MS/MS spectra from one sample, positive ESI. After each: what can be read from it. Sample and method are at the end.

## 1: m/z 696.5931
strong (>30%): 369.353 [C27H45+] 696.592 [C45H78NO4+ precursor]
medium (5-30%): 581.541
weak (<5%): 147.115 161.132 [C12H17+] 367.345 370.363 581.516 [C39H67NO2+•] 581.569 [C41H73O+] 661.542 661.569 679.556
Annotation: C45H78NO4+; most likely C45H74O4 as [M+NH4]+. No structure assigned. It comes off at 8.1 min.

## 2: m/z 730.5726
strong (>30%): 339.289 [C21H39O3+] 730.574 [C41H81NO7P+ precursor]
medium (5-30%): 392.292 [C20H43NO4P+] 589.554 [C39H73O3+]
weak (<5%): 184.076 [C12H10NO+] 294.315 [C20H40N+] 307.299 [C21H39O+] 462.303
Annotation: Tentatively the lipid PE O-36:2 (C41H80NO7P, [M+H]+). It comes off at 7.8 min.

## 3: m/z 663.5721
strong (>30%): 369.352 [C27H45+] 663.569 [C45H75O3+ precursor]
medium (5-30%): 277.215 [C18H29O2+] 295.226 [C18H31O3+] 477.451 645.634
weak (<5%): 243.211 [C18H27+] 549.462 645.550
Annotation: C45H75O3+; most likely C45H74O3 as [M+H]+. No structure assigned. It comes off at 8.6 min.

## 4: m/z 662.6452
strong (>30%): 644.634 [C43H82NO2+ (H2O lost)] 662.644 [C43H84NO3+ precursor]
medium (5-30%): 264.268 [C18H34N+] 278.285 [C19H36N+] 626.622 [C43H80NO+ (2 H2O lost)]
weak (<5%): 382.320
Annotation: Tentatively the lipid Cer 43:2;O2 (C43H83NO3, [M+H]+). It comes off at 8.7 min.

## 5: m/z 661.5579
strong (>30%): 381.316 [C27H41O+] 626.612 661.558 [C45H73O3+ precursor]
medium (5-30%): 369.351 [C27H45+]
weak (<5%): 383.338
Annotation: Tentatively the lipid CE 18:4;O (C45H72O3, [M+H]+). This scan alone may not settle the call. It comes off at 9.0 min.

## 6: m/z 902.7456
strong (>30%): 575.503 [C37H67O4+] 603.463 [C37H63O6+] 605.472 629.477 [C39H65O6+] 631.491 [C39H67O6+] 885.715 [C55H97O8+ (NH3 lost)]
medium (5-30%): 184.072 293.211 [C18H29O3+] 843.622 867.700
Annotation: Best ion formula, uncertain: C55H100NO8+. It comes off at 8.7 min.

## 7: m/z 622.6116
strong (>30%): 604.604 [C40H78NO2+ (H2O lost)] 622.610 [C40H80NO3+ precursor]
medium (5-30%): 236.237 [C16H30N+] 264.270 [C18H34N+] 586.596 [C40H76NO+ (2 H2O lost)]
weak (<5%): 254.247 [C16H32NO+]
Annotation: Tentatively the lipid Cer 40:1;O2 (C40H79NO3, [M+H]+). It comes off at 8.5 min.

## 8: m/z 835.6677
strong (>30%): 835.664 [C47H93N2NaO6P+ precursor]
medium (5-30%): 652.599 776.592 [C44H84NNaO6P+ (C3H9N lost)]
Annotation: Lipid SM 42:2;O2 (C47H93N2O6P, [M+Na]+); chains and positions are not fixed. It comes off at 7.9 min.

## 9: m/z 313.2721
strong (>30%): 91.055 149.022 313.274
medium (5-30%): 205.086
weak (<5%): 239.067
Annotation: Best ion formula, uncertain: C19H37O3+. This scan alone may not settle the call. It comes off at 7.9 min.

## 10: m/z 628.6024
strong (>30%): 628.599 [C42H78NO2+ precursor]
medium (5-30%): 262.253 [C18H32N+] 264.269 [C18H34N+] 610.591 [C42H76NO+ (H2O lost)]
weak (<5%): 250.255 280.268 282.284 341.301 411.349 439.373 593.539 593.563 [C42H73O+ (H2O + NH3 lost)] 598.577 626.570
Annotation: The ion is C42H78NO2+. This scan alone may not settle the call. It comes off at 8.1 min.

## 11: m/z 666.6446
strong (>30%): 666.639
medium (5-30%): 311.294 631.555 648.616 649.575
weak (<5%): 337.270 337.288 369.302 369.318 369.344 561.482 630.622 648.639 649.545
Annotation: Best ion formula, uncertain: C42H84NO4+. This scan alone may not settle the call. It comes off at 8.3 min.

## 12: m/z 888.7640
strong (>30%): 853.727 [C55H97O6+ (H2O + NH3 lost)] 888.764 [C55H102NO7+ precursor]
medium (5-30%): 571.472 [C37H63O4+] 573.487 [C37H65O4+] 575.504 [C37H67O4+] 597.487 599.501 [C39H67O4+] 835.711
Annotation: C55H102NO7+; most likely C55H98O7 as [M+NH4]+. No structure assigned. It comes off at 9.0 min.

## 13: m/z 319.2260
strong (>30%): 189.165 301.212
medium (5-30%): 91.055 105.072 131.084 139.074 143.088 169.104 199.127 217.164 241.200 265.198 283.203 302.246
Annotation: Mass differences fit 2 H2O to 283.203. Small ions: 91.055 C7H7+. No confident formula. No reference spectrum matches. It comes off at 8.6 min.

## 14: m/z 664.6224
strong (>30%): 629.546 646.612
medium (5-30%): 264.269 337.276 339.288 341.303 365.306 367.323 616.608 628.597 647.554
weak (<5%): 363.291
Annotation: Best ion formula, uncertain: C42H82NO4+. It comes off at 8.2 min.

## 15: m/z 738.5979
strong (>30%): 369.352 [C27H45+] 738.605 [C47H80NO5+ precursor]
medium (5-30%): 465.353 577.520 [C37H69O4+]
weak (<5%): 147.117 [C11H15+] 161.132 [C12H17+] 335.219 439.308 479.374 [C29H51O5+] 604.569 [C39H74NO3+]
Annotation: [M+NH4]+ of C47H76O5; a weak lead is CCCCCC(O)C=CC1C(O)CC(=O)C1CC=CCCCC(=O)OC1CCC2(C)C(=CCC3C2CCC2(C)C(C(C)CCCC(C)C)CCC32)C1 or something close to it. Class: Steroids and steroid derivatives. It comes off at 8.1 min.
Possible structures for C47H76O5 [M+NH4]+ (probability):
- CCCCCC(O)C=CC1C(O)CC(=O)C1CC=CCCCC(=O)OC1CCC2(C)C(=CCC3C2CCC2(C)C(C(C)CCCC(C)C)CCC32)C1: 0.19
- something else: 0.81

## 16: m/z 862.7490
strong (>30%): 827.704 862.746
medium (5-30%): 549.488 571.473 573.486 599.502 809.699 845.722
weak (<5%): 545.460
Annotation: C53H100NO7+; most likely C53H96O7 as [M+NH4]+. No structure assigned. It comes off at 9.0 min.

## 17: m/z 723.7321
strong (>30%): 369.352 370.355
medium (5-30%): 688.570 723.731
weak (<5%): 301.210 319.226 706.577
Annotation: Candidate ion formulas, none certain: C46H95N2O3+ (64% of fragment height). Top candidate: [M+H]+ of C46H94N2O3. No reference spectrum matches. It comes off at 8.7 min.

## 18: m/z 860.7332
strong (>30%): 825.695 [C53H93O6+ (H2O + NH3 lost)] 860.731 [C53H98NO7+ precursor]
medium (5-30%): 547.466 549.489 [C35H65O4+] 597.487
weak (<5%): 543.442 [C35H59O4+] 571.474 [C37H63O4+]
Annotation: C53H98NO7+; most likely C53H94O7 as [M+NH4]+. No structure assigned. Class: Glycerolipids. It comes off at 8.7 min.

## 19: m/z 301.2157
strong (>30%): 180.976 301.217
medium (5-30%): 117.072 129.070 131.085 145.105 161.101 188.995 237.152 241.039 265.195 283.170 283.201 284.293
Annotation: The ion is C20H29O2+. It comes off at 9.0 min.

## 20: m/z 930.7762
strong (>30%): 930.771 [C57H104NO8+ precursor]
medium (5-30%): 601.516 [C39H69O4+] 613.484 [C39H65O5+] 615.496 [C39H67O5+] 771.612 [C48H83O7+] 877.731 [C57H97O6+ (2 H2O + NH3 lost)] 895.737 [C57H99O7+ (H2O + NH3 lost)]
weak (<5%): 277.214 489.358 [C30H49O5+] 491.372 [C30H51O5+] 577.514 603.542 639.501 781.634
Annotation: C57H104NO8+; most likely C57H100O8 as [M+NH4]+. No structure assigned. It comes off at 8.6 min.

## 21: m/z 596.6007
strong (>30%): 578.588 [C38H76NO2+ (H2O lost)] 596.598 [C38H78NO3+ precursor]
medium (5-30%): 256.264 [C16H34NO+] 340.360 369.353
weak (<5%): 268.303 560.568
Annotation: Probably Cer 38:0;O2, C38H77NO3, as [M+H]+. It comes off at 8.2 min.

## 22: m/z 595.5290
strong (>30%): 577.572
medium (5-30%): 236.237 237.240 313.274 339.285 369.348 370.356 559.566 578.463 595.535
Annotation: Best ion formula, uncertain: C37H71O5+. Some main peaks are unassigned, so the spectrum may be mixed. It comes off at 8.0 min.

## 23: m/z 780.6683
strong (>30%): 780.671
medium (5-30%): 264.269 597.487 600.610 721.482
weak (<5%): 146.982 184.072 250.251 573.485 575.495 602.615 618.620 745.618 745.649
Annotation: Best ion formula, uncertain: C47H90NO7+. This scan alone may not settle the call. It comes off at 8.2 min.

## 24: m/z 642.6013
strong (>30%): 607.566 [C39H75O4+ (H2O + NH3 lost)]
medium (5-30%): 341.305 [C21H41O3+] 642.604 [C39H80NO5+ precursor]
Annotation: Best ion formula, uncertain: C39H80NO5+. It comes off at 8.9 min.

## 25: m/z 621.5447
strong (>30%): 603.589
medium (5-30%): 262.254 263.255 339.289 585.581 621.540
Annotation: Best ion formula, uncertain: C39H73O5+. Some main peaks are unassigned, so the spectrum may be mixed. It comes off at 8.1 min.

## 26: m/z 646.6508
strong (>30%): 646.651 [C43H84NO2+ precursor]
medium (5-30%): 264.268 [C18H34N+] 278.285 [C19H36N+] 369.352 370.354 628.635 [C43H82NO+ (H2O lost)]
weak (<5%): 252.266 277.214 278.218 282.273 292.299 [C20H38N+] 296.295 [C19H38NO+] 368.338 616.638 [C42H82NO+ (CH2O lost)]
Annotation: The ion is C43H84NO2+. It comes off at 9.1 min.

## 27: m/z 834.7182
strong (>30%): 799.681 [C51H91O6+ (H2O + NH3 lost)]
medium (5-30%): 184.072 261.222 [C18H29O+] 517.425 [C33H57O4+] 521.456 [C33H61O4+] 535.405 545.457 [C35H61O4+] 571.470 599.509 651.529 775.523 781.666 [C51H89O5+ (2 H2O + NH3 lost)]
Annotation: Best ion formula, uncertain: C51H96NO7+. It comes off at 8.6 min.

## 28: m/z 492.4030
strong (>30%): 102.129 149.059 [C9H9O2+] 419.352 [C27H47O3+ (C3H7NO lost)] 475.413
medium (5-30%): 107.049 [C7H7O+] 163.113 167.069 [C9H11O3+] 251.043 307.116 363.172 391.288 419.239 475.298 492.405 [C30H54NO4+ precursor]
Annotation: Best ion formula, uncertain: C30H54NO4+. The call may need more than this one scan. It comes off at 8.2 min.

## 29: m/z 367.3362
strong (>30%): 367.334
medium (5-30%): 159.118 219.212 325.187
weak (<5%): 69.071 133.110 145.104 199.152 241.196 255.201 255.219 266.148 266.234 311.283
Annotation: Small ions: 69.071 C5H9+. No confident formula. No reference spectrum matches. It comes off at 8.5 min.

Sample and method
Organism or sample type: Homo sapiens
Study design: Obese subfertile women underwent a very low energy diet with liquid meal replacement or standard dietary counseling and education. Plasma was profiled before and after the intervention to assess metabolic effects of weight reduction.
Material: plasma
Title: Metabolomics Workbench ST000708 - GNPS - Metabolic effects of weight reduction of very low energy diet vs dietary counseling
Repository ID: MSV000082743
